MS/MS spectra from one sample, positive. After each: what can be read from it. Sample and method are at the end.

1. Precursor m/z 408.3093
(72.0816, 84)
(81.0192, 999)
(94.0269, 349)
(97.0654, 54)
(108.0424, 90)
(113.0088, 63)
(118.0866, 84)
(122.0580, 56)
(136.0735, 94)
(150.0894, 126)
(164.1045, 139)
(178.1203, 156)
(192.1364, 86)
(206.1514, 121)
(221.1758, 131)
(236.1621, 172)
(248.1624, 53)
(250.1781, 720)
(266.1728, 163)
Low-mass fragments fit 118.0866 C5H12NO2+, 97.0654 C6H9O+. Eluted at 5.7 min.

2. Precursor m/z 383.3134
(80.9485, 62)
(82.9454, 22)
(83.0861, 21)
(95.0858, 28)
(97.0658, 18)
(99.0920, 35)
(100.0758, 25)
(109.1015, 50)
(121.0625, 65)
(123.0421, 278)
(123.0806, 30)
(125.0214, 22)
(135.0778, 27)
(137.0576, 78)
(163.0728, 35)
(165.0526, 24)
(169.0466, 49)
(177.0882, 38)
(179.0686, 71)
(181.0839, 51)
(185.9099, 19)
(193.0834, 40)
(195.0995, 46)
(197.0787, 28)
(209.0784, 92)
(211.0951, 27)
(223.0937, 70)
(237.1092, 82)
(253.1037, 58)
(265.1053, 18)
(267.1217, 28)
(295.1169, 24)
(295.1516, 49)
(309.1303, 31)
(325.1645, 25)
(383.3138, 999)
Low-mass fragments fit 123.0806 C8H11O+, 109.1015 C8H13+, 100.0758 C5H10NO+, 99.0920 C5H11N2+, 95.0858 C7H11+, 83.0861 C6H11+. Eluted at 5.7 min.

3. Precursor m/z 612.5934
(56.0503, 43) C3H6N+
(57.0707, 125) C4H9+
(60.0452, 999) C2H6NO+
(67.0549, 48) C5H7+
(69.0707, 54) C5H9+
(71.0863, 84) C5H11+
(81.0707, 84) C6H9+
(83.0861, 68) C6H11+
(85.1018, 43) C6H13+
(95.0861, 127) C7H11+
(97.1018, 62) C7H13+
(109.1016, 69) C8H13+
(252.2687, 49) C17H34N+
(264.2688, 392) C18H34N+
(265.2518, 118)
(270.2787, 59) C17H36NO+
(282.2793, 475) C18H36NO+
(292.2998, 48) C20H38N+
(300.2899, 307) C18H38NO2+
(310.3111, 57) C20H40NO+
(312.3267, 126) C20H42NO+
(318.3005, 125) C18H40NO3+
(576.5709, 59) C38H74NO2+
(594.5824, 454) C38H76NO3+
(612.5959, 63) precursor
Tentatively the lipid Cer 38:0;O3 (C38H77NO4, [M+H]+). Confidence 0.68. Eluted at 5.9 min.

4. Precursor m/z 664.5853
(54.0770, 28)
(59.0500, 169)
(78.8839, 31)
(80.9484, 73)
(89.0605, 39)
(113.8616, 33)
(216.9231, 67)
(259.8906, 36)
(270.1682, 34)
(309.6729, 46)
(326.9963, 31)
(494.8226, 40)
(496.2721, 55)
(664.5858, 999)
The ion is C39H79NNaO5+. This ion alone may not settle the call. Eluted at 6.0 min.

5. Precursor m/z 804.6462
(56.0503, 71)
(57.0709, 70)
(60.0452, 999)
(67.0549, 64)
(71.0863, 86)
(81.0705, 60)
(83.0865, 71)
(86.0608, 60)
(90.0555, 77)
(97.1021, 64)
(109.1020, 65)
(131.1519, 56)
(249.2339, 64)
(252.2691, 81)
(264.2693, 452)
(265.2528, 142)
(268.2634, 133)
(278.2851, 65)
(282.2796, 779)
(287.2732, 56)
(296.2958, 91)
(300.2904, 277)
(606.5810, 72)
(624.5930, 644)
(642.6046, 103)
Low-mass fragments fit 109.1020 C8H13+, 90.0555 C3H8NO2+, 86.0608 C4H8NO+, 81.0705 C6H9+, 71.0863 C5H11+, 67.0549 C5H7+. Eluted at 6.0 min.

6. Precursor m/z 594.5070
(60.0452, 18) C2H6NO+
(82.0658, 25) C5H8N+
(224.2377, 34) C15H30N+
(236.2373, 399) C16H30N+
(252.2682, 22) C17H34N+
(254.2478, 44) C16H32NO+
(264.2687, 229) C18H34N+
(282.2793, 29) C18H36NO+
(292.2999, 135) C20H38N+
(310.3097, 21)
(576.5700, 28)
(594.5070, 999) precursor
Likely the lipid Cer 34:0;O4 (C34H69NO5, [M+Na]+). This ion alone may not settle the call. Confidence 0.90. Eluted at 6.4 min.

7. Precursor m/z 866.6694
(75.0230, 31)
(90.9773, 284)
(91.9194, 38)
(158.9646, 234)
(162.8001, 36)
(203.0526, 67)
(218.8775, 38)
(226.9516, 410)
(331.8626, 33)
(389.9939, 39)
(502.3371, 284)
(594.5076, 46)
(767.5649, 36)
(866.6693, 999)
The ion is C48H93NNaO10+. This ion alone may not settle the call. Eluted at 6.5 min.

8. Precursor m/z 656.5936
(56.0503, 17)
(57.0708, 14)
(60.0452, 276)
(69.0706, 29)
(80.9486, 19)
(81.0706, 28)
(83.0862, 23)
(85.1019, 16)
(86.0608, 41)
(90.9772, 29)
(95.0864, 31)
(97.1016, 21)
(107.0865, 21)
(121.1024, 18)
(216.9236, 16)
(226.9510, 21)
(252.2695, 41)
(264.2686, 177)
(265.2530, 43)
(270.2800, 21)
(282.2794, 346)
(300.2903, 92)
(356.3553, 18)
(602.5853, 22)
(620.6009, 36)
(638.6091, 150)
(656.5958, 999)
Low-mass fragments fit 97.1016 C7H13+, 86.0608 C4H8NO+, 83.0862 C6H11+, 81.0706 C6H9+, 69.0706 C5H9+. Eluted at 6.8 min.

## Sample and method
Sample origin: Mus musculus
MS platform: Q Exactive
Sample: material: feces; genotype: ApoE knockout; treatment: no spike-in
Project: ApoE KO additional experiments with bile acids
